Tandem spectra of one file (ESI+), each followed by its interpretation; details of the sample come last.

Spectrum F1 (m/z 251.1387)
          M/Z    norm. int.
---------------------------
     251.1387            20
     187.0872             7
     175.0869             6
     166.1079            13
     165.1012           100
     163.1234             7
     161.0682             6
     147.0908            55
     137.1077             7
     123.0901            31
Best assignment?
Ion formula probably C13H19N2O3+. Confidence 0.64. It comes off at 1.2 min.
Fragment ions: 137.1077 = C8H13N2+ | 147.0908 = C9H11N2+ | 163.1234 = C10H15N2+ | 165.1012 = C9H13N2O+ | 175.0869 = C10H11N2O+ | 187.0872 = C11H11N2O+ | 251.1387 = C13H19N2O3+ (precursor)

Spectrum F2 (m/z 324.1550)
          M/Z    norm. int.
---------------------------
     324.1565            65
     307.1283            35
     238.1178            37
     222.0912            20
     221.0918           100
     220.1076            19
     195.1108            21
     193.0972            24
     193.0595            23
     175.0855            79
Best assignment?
Ion formula probably C15H22N3O5+. Confidence 0.63. It comes off at 1.2 min.
Fragment ions: 175.0855 = C10H11N2O+ | 193.0595 = C9H9N2O3+ | 193.0972 = C10H13N2O2+ | 220.1076 = C11H14N3O2+ | 221.0918 = C11H13N2O3+ | 238.1178 = C11H16N3O3+ | 307.1283 = C15H19N2O5+ | 324.1565 = C15H22N3O5+ (precursor)

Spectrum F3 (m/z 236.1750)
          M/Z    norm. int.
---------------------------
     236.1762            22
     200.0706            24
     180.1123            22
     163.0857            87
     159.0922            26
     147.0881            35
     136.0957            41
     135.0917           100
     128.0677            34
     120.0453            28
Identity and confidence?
[M+H]+ of C13H21N3O; best candidate, uncertain: Procainamide, CCN(CC)CCNC(=O)c1ccc(N)cc1. It comes off at 1.2 min.

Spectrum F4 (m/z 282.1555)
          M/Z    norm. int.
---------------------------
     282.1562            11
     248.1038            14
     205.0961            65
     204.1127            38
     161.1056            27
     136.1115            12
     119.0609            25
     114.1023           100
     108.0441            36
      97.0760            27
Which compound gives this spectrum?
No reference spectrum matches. Candidate ion formulas, none certain: C12H20N5O3+ (69% of fragment height). Fragments with one fitting formula: 136.1115 C9H14N+, 97.0760 C5H9N2+. It comes off at 1.3 min.

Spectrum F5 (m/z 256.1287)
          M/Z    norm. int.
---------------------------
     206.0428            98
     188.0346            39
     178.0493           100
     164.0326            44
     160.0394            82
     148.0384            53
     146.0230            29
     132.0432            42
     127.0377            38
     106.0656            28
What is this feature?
Ion formula probably C11H18N3O4+. Confidence 0.60. It comes off at 1.3 min.
Fragment ions: 106.0656 = C7H8N+ | 127.0377 = C6H7O3+ | 132.0432 = C8H6NO+ | 148.0384 = C8H6NO2+ | 160.0394 = C9H6NO2+ | 164.0326 = C8H6NO3+ | 178.0493 = C9H8NO3+

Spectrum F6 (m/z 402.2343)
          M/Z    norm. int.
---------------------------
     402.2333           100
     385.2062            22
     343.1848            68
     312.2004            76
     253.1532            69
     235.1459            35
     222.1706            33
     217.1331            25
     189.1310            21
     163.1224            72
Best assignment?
Ion C17H32N5O6+, likely [M+H]+ of C17H31N5O6; structure open. Confidence 0.73. It comes off at 1.3 min.
Fragment ions: 163.1224 = C10H15N2+ | 217.1331 = C13H17N2O+ | 222.1706 = C11H20N5+ | 253.1532 = C13H21N2O3+ | 343.1848 = C16H27N2O6+ | 385.2062 = C17H29N4O6+ | 402.2333 = C17H32N5O6+ (precursor)

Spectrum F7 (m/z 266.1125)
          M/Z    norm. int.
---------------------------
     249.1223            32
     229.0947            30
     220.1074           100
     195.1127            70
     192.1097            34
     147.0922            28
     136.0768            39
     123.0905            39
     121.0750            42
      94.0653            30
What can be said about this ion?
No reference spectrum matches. Candidate ion formulas, none certain: C12H16N3O4+ (55% of fragment height). Losses from the precursor: CH2O2 to 220.1074. Fragments with one fitting formula: 94.0653 C6H8N+. It comes off at 1.3 min.

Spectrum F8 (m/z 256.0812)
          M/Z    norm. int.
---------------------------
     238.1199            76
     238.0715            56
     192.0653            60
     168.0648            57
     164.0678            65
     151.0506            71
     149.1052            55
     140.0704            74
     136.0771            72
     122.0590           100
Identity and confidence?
Ion C11H14NO6+, likely [M+H]+ of C11H13NO6; structure open. It comes off at 1.3 min.

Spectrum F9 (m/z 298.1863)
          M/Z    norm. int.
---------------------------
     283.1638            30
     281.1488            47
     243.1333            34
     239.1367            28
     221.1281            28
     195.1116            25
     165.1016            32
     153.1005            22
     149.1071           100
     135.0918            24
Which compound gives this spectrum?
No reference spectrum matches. Formula: undetermined. It comes off at 1.3 min.

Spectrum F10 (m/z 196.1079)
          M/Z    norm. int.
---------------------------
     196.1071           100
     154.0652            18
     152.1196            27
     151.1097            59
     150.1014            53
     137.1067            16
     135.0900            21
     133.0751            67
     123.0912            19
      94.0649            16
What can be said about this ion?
Ion C9H14N3O2+, likely [M+H]+ of C9H13N3O2; structure open. Confidence 0.82. It comes off at 1.4 min.
Fragment ions: 94.0649 = C6H8N+ | 123.0912 = C7H11N2+ | 133.0751 = C8H9N2+ | 137.1067 = C8H13N2+ | 150.1014 = C8H12N3+ | 151.1097 = C8H13N3+• | 196.1071 = C9H14N3O2+ (precursor)

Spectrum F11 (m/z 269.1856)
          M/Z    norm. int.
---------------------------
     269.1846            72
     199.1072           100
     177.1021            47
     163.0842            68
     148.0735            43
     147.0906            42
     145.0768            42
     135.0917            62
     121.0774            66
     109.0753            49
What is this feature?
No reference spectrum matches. Formula: undetermined. Fragments with one fitting formula: 109.0753 C6H9N2+. It comes off at 1.4 min.

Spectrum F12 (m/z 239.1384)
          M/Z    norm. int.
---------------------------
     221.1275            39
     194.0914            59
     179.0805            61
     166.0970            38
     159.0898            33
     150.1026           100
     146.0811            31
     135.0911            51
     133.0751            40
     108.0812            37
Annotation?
Ion C12H19N2O3+, likely [M+H]+ of C12H18N2O3; structure open. Confidence 0.80. It comes off at 1.4 min.
Fragment ions: 108.0812 = C7H10N+ | 133.0751 = C8H9N2+ | 135.0911 = C8H11N2+ | 146.0811 = C6H12NO3+ | 150.1026 = C10H14O+• | 179.0805 = C9H11N2O2+ | 221.1275 = C12H17N2O2+
Structure candidates for C12H18N2O3 [M+H]+, most likely first: N-[3-[bis(2-hydroxyethyl)amino]phenyl]acetamide, CC(=O)Nc1cccc(N(CCO)CCO)c1, p=15% | none of these, p=85%

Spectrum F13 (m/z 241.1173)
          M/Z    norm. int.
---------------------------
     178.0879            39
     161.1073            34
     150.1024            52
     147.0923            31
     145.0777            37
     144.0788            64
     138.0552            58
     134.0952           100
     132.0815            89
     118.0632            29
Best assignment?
Ion formula probably C11H17N2O4+. A better scan would help confirm this. Confidence 0.73. It comes off at 1.4 min.
Fragment ions: 132.0815 = C9H10N+ | 134.0952 = C9H12N+ | 138.0552 = C7H8NO2+ | 147.0923 = C9H11N2+ | 150.1024 = C10H14O+• | 161.1073 = C10H13N2+
Structure candidates for C11H16N2O4 [M+H]+, most likely first: COc1c(C2(C(O)C(=O)O)CC2)c(C)nn1C, p=12% | none of these, p=88%

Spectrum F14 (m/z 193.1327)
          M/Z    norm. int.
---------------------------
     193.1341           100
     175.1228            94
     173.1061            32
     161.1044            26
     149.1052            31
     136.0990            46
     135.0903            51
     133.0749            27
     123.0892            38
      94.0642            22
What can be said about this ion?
Ion C11H17N2O+, likely [M+H]+ of C11H16N2O; structure open. It comes off at 1.4 min.

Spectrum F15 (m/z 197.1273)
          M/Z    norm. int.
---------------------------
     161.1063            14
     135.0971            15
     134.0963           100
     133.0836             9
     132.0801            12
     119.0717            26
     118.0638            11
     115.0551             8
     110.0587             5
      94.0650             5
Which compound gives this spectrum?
Ion C10H17N2O2+, likely [M+H]+ of C10H16N2O2; structure open. Confidence 0.81. It comes off at 1.4 min.
Fragment ions: 94.0650 = C6H8N+ | 110.0587 = C6H8NO+ | 115.0551 = C9H7+ | 118.0638 = C8H8N+ | 119.0717 = C8H9N+• | 132.0801 = C9H10N+ | 134.0963 = C9H12N+ | 161.1063 = C10H13N2+

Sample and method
Sample origin: Solanum tuberosum
MS platform: maXis Impact
Preparation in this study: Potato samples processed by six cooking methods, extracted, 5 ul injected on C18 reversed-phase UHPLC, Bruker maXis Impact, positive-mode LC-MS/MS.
Run details: treatment: Chips; flesh color: Purple; method: C18 reversed-phase, positive polarity, maXis Impact; strain: Purple Majesty; material: potato tuber
Project: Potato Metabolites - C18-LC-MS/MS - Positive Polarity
